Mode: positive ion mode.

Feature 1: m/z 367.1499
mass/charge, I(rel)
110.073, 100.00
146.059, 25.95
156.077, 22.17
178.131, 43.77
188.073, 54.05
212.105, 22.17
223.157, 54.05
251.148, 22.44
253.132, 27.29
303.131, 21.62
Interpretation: The ion is C17H23N2O7+. This scan alone may not settle the call. Observed at 2.0 min.

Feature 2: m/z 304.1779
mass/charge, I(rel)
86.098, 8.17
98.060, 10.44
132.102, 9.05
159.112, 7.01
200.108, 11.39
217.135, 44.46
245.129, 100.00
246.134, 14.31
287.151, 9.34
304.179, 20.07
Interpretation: [M+H]+ of C15H21N5O2; probably N=C(N)NCCCC1NC(=O)C(Cc2ccccc2)NC1=O or a near isomer. Estimated probability 0.71. Observed at 2.0 min.
Structure candidates for C15H21N5O2 [M+H]+, most likely first: N=C(N)NCCCC1NC(=O)C(Cc2ccccc2)NC1=O, p=71%; not listed, p=29%
Peak formulas, by exact mass: m/z 304.179 C15H22N5O2+ (precursor); m/z 287.151 C15H19N4O2+; m/z 245.129 C14H17N2O2+; m/z 217.135 C13H17N2O+; m/z 200.108 C13H14NO+; m/z 132.102 C6H14NO2+; m/z 98.060 C5H8NO+

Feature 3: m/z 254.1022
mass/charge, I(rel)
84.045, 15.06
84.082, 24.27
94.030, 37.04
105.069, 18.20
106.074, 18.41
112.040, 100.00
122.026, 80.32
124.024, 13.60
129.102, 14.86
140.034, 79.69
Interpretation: Likely formula C12H15NO5 ([M+H]+, ion C12H16NO5+). Estimated probability 0.80. Observed at 2.0 min.
Peak formulas, by exact mass: m/z 140.034 C6H6NO3+; m/z 124.024 C2H6NO5+; m/z 112.040 C5H6NO2+; m/z 105.069 C8H9+; m/z 84.082 C5H10N+; m/z 84.045 C4H6NO+

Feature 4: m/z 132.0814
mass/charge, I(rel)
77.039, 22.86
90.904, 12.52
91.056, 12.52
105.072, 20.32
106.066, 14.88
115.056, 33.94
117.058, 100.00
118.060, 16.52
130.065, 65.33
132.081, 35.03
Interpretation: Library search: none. No confident formula. Mass differences fit NH3 to 115.056. By mass alone: 130.065 C9H8N+. Often a marker: 130.065 (indole methylene); isomers are possible. Observed at 2.1 min.

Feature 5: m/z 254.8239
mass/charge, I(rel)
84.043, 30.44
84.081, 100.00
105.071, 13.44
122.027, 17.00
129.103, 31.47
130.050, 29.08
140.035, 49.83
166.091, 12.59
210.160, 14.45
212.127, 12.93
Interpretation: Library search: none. No confident formula. Observed at 2.1 min.

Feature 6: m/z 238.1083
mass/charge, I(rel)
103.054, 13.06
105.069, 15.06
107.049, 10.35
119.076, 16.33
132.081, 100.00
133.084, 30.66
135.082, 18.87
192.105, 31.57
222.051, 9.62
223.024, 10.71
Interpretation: Likely formula C12H15NO4 ([M+H]+, ion C12H16NO4+). This scan alone may not settle the call. Estimated probability 0.88. Observed at 2.1 min.
Structure candidates for C12H15NO4 [M+H]+, most likely first: 2-[(2-methoxyacetyl)amino]-3-phenylpropanoic acid, COCC(=O)NC(Cc1ccccc1)C(=O)O, p=27%; N-lactoyl-phenylalanine, CC(O)C(=O)NC(Cc1ccccc1)C(=O)O, p=4%; not listed, p=69%
Peak formulas, by exact mass: m/z 135.082 C9H11O+; m/z 132.081 C9H10N+; m/z 107.049 C7H7O+; m/z 105.069 C8H9+; m/z 103.054 C8H7+

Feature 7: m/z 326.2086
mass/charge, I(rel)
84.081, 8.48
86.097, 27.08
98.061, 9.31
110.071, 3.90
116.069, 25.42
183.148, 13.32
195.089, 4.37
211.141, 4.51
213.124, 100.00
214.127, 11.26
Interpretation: Tentatively Ile-Pro-Pro, CCC(C)C(N)C(=O)N1CCCC1C(=O)N1CCCC1C(=O)O or a related isomer (C16H27N3O4, [M+H]+). Class: Polypeptides. Estimated probability 0.51. Observed at 2.2 min.
Structure candidates for C16H27N3O4 [M+H]+, most likely first: Leu-Pro-Pro, CC(C)CC(N)C(=O)N1CCCC1C(=O)N1CCCC1C(=O)O, p=30%; Ile-Pro-Pro, CCC(C)C(N)C(=O)N1CCCC1C(=O)N1CCCC1C(=O)O, p=30%; not listed, p=40%
Peak formulas, by exact mass: m/z 213.124 C10H17N2O3+; m/z 98.061 C5H8NO+; m/z 86.097 C5H12N+; m/z 84.081 C5H10N+

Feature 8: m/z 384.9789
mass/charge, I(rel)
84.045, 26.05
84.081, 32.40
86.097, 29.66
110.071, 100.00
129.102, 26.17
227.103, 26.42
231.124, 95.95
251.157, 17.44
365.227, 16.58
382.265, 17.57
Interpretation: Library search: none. No confident formula. By mass alone: 129.102 C6H13N2O+, 110.071 C5H8N3+, 86.097 C5H12N+, 84.081 C5H10N+, 84.045 C4H6NO+. Often a marker: 110.071 (histidine immonium), 86.097 (leucine or isoleucine immonium), 84.081 (lysine or pipecolate immonium); isomers are possible. Observed at 2.2 min.

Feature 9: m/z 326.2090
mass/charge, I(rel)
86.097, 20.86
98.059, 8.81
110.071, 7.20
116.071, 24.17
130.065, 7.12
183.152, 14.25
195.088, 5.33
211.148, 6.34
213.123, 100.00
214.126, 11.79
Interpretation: Tentatively Ile-Pro-Pro, CCC(C)C(N)C(=O)N1CCCC1C(=O)N1CCCC1C(=O)O or a related isomer (C16H27N3O4, [M+H]+). Estimated probability 0.51. Observed at 2.2 min.
Structure candidates for C16H27N3O4 [M+H]+, most likely first: Ile-Pro-Pro, CCC(C)C(N)C(=O)N1CCCC1C(=O)N1CCCC1C(=O)O, p=34%; Leu-Pro-Pro, CC(C)CC(N)C(=O)N1CCCC1C(=O)N1CCCC1C(=O)O, p=30%; not listed, p=36%
Peak formulas, by exact mass: m/z 213.123 C10H17N2O3+; m/z 130.065 C9H8N+; m/z 116.071 C5H10NO2+; m/z 110.071 C5H8N3+; m/z 98.059 C5H8NO+; m/z 86.097 C5H12N+

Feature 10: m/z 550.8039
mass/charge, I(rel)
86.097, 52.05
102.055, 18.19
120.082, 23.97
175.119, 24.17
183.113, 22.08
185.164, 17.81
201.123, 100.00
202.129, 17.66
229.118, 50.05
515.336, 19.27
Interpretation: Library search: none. No confident formula. By mass alone: 102.055 C4H8NO2+, 86.097 C5H12N+. Often a marker: 86.097 (leucine or isoleucine immonium); isomers are possible. Observed at 2.5 min.

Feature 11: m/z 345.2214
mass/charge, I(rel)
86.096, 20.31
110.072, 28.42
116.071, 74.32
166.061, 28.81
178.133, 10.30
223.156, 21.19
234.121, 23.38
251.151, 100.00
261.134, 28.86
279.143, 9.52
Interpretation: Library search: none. No confident formula. By mass alone: 116.071 C5H10NO2+, 110.072 C5H8N3+. Often a marker: 110.072 (histidine immonium); isomers are possible. Observed at 2.7 min.

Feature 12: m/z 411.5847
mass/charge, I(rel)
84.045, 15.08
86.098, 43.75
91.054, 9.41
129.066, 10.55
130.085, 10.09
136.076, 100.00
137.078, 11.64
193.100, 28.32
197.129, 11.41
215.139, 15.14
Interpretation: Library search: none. No confident formula. By mass alone: 136.076 C8H10NO+, 129.066 C5H9N2O2+, 91.054 C7H7+. Often a marker: 136.076 (tyrosine immonium); isomers are possible. Observed at 2.8 min.

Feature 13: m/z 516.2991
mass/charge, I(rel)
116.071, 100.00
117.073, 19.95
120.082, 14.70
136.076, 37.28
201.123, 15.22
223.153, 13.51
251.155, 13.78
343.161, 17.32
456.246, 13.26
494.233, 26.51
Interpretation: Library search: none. No confident formula. By mass alone: 136.076 C8H10NO+, 116.071 C5H10NO2+. Often a marker: 136.076 (tyrosine immonium); isomers are possible. Observed at 2.8 min.

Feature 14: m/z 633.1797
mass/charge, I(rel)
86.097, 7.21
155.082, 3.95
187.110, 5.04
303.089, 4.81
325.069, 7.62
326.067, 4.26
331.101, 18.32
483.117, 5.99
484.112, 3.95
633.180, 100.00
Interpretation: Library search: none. No confident formula. By mass alone: 155.082 C7H11N2O2+. Observed at 2.9 min.

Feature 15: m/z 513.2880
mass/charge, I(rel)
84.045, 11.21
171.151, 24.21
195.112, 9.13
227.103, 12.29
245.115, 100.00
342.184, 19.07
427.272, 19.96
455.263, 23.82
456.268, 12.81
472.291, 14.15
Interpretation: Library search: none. No confident formula. By mass alone: 84.045 C4H6NO+. Observed at 2.9 min.

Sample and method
Species: Prevotella denticola
Acquired on: maXis
Sample: medium: fecal culture medium with bile salts; strain: Prevotella denticola F0289, Oral Taxon 291; extract: methanol; method: polar C18 reverse phase, positive ESI, maXis Q-ToF; time: 72 h anaerobic incubation; material: bacterial culture
Data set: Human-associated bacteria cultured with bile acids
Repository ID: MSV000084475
